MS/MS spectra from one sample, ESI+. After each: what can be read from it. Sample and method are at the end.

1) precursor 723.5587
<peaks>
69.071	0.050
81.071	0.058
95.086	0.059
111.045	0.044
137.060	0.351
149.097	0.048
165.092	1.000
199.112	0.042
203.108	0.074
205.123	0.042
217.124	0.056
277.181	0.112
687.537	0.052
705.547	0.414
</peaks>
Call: Losses from the precursor: H2O to 705.547. Ranked ion formulas (unconfirmed): C46H75O6+, score 0.71; C43H79O6S+, score 0.13; C45H76N2O3P+, score 0.09. The first would be C46H74O6 as [M+H]+. Under C46H75O6+: peaks explained: 705.547 C46H73O5+, 687.537 C46H71O4+, 277.181 C17H25O3+, 217.124 C14H17O2+, 205.123 C13H17O2+, 203.108 C13H15O2+, 199.112 C14H15O+, 165.092 C10H13O2+, 149.097 C10H13O+, 137.060 C8H9O2+, 111.045 C6H7O2+, 95.086 C7H11+, 81.071 C6H9+, 69.071 C5H9+. Retention time: 7.6 min.

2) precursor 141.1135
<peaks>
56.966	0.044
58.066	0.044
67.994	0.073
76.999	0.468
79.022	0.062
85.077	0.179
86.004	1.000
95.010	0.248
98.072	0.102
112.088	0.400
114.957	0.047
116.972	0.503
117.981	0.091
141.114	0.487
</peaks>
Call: Ion formula probably C6H13N4+. Some main peaks are unassigned, so the spectrum may be mixed. Retention time: 8.5 min.

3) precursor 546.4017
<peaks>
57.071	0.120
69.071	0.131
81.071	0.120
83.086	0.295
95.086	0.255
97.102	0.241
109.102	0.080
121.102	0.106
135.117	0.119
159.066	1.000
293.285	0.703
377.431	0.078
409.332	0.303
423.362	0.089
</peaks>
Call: Low-mass fragments fit 109.102 C8H13+, 97.102 C7H13+, 95.086 C7H11+, 83.086 C6H11+, 81.071 C6H9+, 69.071 C5H9+, 57.071 C4H9+. Ranked ion formulas (unconfirmed): C29H56NO8+, score 0.41. Retention time: 7.3 min.

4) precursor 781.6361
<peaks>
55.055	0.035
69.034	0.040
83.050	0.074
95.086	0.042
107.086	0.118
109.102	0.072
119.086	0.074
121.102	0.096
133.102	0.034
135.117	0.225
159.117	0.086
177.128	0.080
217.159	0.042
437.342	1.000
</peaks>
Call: Ion formula probably C50H85O6+. Estimated probability 0.52. Retention time: 7.2 min.
Peak assignments: m/z 437.342 C30H45O2+ | m/z 217.159 C15H21O+ | m/z 177.128 C12H17O+ | m/z 159.117 C12H15+ | m/z 119.086 C9H11+ | m/z 109.102 C8H13+ | m/z 107.086 C8H11+ | m/z 95.086 C7H11+ | m/z 83.050 C5H7O+

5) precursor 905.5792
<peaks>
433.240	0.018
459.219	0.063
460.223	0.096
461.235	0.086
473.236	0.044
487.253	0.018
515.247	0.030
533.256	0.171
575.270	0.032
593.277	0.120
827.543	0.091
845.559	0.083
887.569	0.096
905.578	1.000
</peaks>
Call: Losses from the precursor: H2O to 887.569, C2H4O2 to 845.559. Retention time: 8.2 min.

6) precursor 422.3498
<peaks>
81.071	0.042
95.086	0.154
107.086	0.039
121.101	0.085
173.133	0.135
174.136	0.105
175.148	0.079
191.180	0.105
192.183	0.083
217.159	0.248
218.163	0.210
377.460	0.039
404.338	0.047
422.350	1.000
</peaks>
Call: Low-mass fragments fit 173.133 C13H17+, 107.086 C8H11+, 95.086 C7H11+, 81.071 C6H9+. Retention time: 7.1 min.

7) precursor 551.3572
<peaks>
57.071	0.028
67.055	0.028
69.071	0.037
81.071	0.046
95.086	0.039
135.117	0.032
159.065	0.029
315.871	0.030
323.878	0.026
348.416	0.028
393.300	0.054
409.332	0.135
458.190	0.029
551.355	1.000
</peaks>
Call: Low-mass fragments fit 95.086 C7H11+, 81.071 C6H9+, 69.071 C5H9+, 67.055 C5H7+, 57.071 C4H9+. Ranked ion formulas (unconfirmed): C31H51O8+, score 0.40. Retention time: 7.3 min.

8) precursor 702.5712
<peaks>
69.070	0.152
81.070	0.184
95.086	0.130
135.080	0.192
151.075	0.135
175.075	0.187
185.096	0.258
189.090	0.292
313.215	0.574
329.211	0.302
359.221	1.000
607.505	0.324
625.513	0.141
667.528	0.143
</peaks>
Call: Low-mass fragments fit 95.086 C7H11+, 81.070 C6H9+, 69.070 C5H9+. Retention time: 7.9 min.

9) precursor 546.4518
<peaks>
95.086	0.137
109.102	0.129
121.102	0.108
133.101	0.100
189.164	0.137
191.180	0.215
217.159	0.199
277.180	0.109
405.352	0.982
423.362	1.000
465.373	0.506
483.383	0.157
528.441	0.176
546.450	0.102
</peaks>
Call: C34H60NO4+; most likely C34H56O4 as [M+NH4]+. No structure assigned. Some main peaks are unassigned, so the spectrum may be mixed. Retention time: 7.2 min.

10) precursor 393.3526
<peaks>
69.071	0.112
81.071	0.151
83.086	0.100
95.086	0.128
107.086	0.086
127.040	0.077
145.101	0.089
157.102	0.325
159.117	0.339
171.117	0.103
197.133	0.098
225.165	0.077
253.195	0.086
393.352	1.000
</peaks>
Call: Ion formula probably C29H45+. This ion alone may not settle the call. Estimated probability 0.87. Retention time: 7.3 min.
Peak assignments: m/z 393.352 C29H45+ (precursor) | m/z 253.195 C19H25+ | m/z 225.165 C17H21+ | m/z 197.133 C15H17+ | m/z 171.117 C13H15+ | m/z 159.117 C12H15+ | m/z 157.102 C12H13+ | m/z 145.101 C11H13+ | m/z 107.086 C8H11+ | m/z 95.086 C7H11+ | m/z 83.086 C6H11+ | m/z 81.071 C6H9+ | m/z 69.071 C5H9+

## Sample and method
Organism or sample type: Cerbera manghas
Instrument: Q Exactive
Method: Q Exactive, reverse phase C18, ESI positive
Material: leaves
Extract: ethyl acetate (100%)
Study: sdiv ecometabolomics toydataset
Repository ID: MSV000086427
